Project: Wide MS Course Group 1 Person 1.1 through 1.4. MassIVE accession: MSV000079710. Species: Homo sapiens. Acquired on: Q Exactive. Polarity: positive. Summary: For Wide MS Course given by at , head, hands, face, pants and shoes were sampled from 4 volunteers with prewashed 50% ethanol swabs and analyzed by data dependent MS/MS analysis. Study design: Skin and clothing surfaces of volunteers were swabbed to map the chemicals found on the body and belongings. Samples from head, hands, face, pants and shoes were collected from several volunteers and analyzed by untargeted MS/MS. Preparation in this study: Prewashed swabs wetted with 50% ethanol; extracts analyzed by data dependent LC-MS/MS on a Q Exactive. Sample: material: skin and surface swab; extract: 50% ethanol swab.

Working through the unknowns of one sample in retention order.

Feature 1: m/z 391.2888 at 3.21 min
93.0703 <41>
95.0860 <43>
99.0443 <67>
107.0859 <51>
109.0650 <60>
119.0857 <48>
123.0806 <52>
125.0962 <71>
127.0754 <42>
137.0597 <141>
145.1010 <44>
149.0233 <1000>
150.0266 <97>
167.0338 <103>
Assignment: Fragments with one fitting formula: 109.0650 C7H9O+, 107.0859 C8H11+, 99.0443 C5H7O2+. Formula candidates: C21H43O4S+ (91% of fragment height). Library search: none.

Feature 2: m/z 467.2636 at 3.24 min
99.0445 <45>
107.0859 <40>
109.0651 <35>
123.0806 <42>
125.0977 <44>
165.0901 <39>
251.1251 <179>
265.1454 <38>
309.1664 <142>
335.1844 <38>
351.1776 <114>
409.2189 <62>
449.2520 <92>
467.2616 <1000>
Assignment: Precursor loses H2O to 449.2520. Fragments with one fitting formula: 109.0651 C7H9O+, 107.0859 C8H11+, 99.0445 C5H7O2+. No formula scored well. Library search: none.

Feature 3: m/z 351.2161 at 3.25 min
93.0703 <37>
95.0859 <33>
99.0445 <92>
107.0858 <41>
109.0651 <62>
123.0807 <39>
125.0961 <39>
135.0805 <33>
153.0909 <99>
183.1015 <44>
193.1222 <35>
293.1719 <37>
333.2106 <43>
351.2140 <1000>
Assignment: Formula candidates: C20H31O5+ (90% of fragment height). Assuming C20H31O5+: fragment formulas: 193.1222 C12H17O2+, 183.1015 C10H15O3+, 153.0909 C9H13O2+, 135.0805 C9H11O+, 109.0651 C7H9O+, 107.0858 C8H11+, 99.0445 C5H7O2+, 95.0859 C7H11+, 93.0703 C7H9+. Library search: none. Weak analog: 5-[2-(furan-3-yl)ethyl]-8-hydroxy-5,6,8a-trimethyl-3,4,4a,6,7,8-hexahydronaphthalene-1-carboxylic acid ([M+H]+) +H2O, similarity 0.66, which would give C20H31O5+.
